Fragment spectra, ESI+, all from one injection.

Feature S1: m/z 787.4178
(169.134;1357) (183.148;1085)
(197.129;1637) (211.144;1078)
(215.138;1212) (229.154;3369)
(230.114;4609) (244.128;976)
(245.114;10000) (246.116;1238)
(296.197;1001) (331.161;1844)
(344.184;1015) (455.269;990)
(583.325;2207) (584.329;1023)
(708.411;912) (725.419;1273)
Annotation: Low-mass fragments fit 169.134 C9H17N2O+. RT = 5.1 min

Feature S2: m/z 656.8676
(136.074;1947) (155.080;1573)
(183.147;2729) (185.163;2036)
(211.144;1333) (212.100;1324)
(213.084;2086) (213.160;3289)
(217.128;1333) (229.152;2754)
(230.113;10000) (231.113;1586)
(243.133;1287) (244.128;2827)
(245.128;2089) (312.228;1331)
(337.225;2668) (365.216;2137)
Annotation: Unknown. RT = 5.1 min

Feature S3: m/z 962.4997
(217.131;1704) (227.101;3252)
(245.126;2034) (268.164;1305) [C13H22N3O3+]
(326.170;5669) (327.174;950)
(471.224;2084) (473.237;1514)
(548.271;10000) (549.274;2438)
(570.292;2150) (641.325;843)
(740.397;2471) (741.400;1165)
(792.392;6943) (793.396;3193)
(887.468;1075) (962.497;7305) [precursor]
Annotation: Likely formula C48H67N9O12 ([M+H]+, ion C48H68N9O12+). RT = 5.0 min.
Ranked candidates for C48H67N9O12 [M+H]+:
- CC(NC(=O)C(N)C(C)C)C(=O)N1CCCC1C(=O)NC(Cc1ccccc1)C(=O)N1CCCC1C(=O)NC(CCC(=O)O)C(=O)NC(C(=O)NC(Cc1ccccc1)C(=O)NCC(=O)O)C(C)C (in silico): 14%
- something else: 86%

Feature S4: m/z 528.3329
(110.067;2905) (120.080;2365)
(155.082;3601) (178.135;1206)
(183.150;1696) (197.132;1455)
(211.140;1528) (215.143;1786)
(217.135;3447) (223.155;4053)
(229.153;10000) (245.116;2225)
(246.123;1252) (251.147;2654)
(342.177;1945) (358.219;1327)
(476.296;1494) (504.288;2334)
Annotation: Low-mass fragments fit 120.080 C8H10N+. RT = 5.2 min

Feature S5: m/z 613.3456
(120.080;849) [C8H10N+] (169.132;1274) [C9H17N2O+]
(173.128;1150) [C8H17N2O2+] (181.095;836) [C9H13N2O2+]
(197.127;3337) [C10H17N2O2+] (201.122;2034) [C9H17N2O3+]
(212.104;934) (217.132;1054) [C13H17N2O+]
(227.101;854) [C10H15N2O4+] (245.113;10000) [C10H17N2O5+]
(246.119;1503) (296.195;1949) [C15H26N3O3+]
(342.181;2262) (344.180;1210) [C15H26N3O6+]
(395.263;1230) (455.264;1830)
(583.321;2415) (584.328;1218)
Annotation: Best ion formula, uncertain: C29H49N4O10+. RT = 5.1 min

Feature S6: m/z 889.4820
(217.133;870) [C13H17N2O+] (229.154;2576) [C11H21N2O3+]
(230.158;292) (235.144;336)
(245.128;948) [C14H17N2O2+] (263.138;817) [C14H19N2O3+]
(286.175;1033) (360.192;728)
(383.229;10000) (384.232;1943)
(399.203;555) (507.262;305)
(530.299;456) (627.352;3948)
(628.355;1379) (661.338;313)
(790.418;307) (889.486;3245) [precursor]
Annotation: [M+H]+ of C46H64N8O10; a weak lead is CCC(C)C(NC(=O)C1CCCN1C(=O)CNC(=O)C1CCCN1C(=O)C(Cc1ccccc1)NC(=O)C1CCCN1C(=O)C(Cc1ccc(O)cc1)NC(=O)C(N)C(C)C)C(=O)O or something close to it. Likely class: Carboxylic acids and derivatives. RT = 5.0 min.
Ranked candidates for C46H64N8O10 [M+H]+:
- CCC(C)C(NC(=O)C1CCCN1C(=O)CNC(=O)C1CCCN1C(=O)C(Cc1ccccc1)NC(=O)C1CCCN1C(=O)C(Cc1ccc(O)cc1)NC(=O)C(N)C(C)C)C(=O)O: 38%
- something else: 62%

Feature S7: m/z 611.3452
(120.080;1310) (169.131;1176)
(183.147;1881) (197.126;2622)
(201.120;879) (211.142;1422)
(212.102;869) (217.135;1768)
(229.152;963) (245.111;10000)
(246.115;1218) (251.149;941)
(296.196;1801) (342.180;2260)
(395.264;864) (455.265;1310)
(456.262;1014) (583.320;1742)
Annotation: Low-mass fragments fit 120.080 C8H10N+. RT = 5.2 min

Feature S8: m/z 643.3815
(120.080;1617) [C8H10N+] (127.086;2698) [C6H11N2O+]
(155.079;5693) (183.148;10000) [C10H19N2O+]
(184.150;1418) (211.142;7021)
(217.134;2185) [C13H17N2O+] (229.153;4060) [C11H21N2O3+]
(230.112;1622) [C9H16N3O4+] (244.128;3403) [C10H18N3O4+]
(245.126;1749) (245.185;1456) [C12H25N2O3+]
(284.133;2502) [C11H18N5O4+] (302.150;1282)
(342.236;9092) (343.244;1840)
(399.203;1960) [C21H27N4O4+] (512.285;1794)
Annotation: [M+H]+ of C33H50N6O7; a weak lead is CCC(C)C(NC(=O)C1CCCN1C(=O)C(Cc1ccccc1)NC(=O)C1CCCN1C(=O)CN)C(=O)NC(CC(C)C)C(=O)O or something close to it. RT = 5.0 min.
Ranked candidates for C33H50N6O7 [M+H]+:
- CCC(C)C(NC(=O)C(NC(=O)C1CCCN1C(=O)C(Cc1ccccc1)NC(=O)C1CCCN1C(=O)CN)C(C)CC)C(=O)O: 9%
- CCC(C)C(NC(=O)C1CCCN1C(=O)C(Cc1ccccc1)NC(=O)C1CCCN1C(=O)CN)C(=O)NC(CC(C)C)C(=O)O: 3%
- something else: 88%

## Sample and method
Organism: Staphylococcus aureus
Acquired on: impact
Time: 0.5 h
Medium: CA-MHB
Strain: LAC
Method: positive polarity, MS2
Title: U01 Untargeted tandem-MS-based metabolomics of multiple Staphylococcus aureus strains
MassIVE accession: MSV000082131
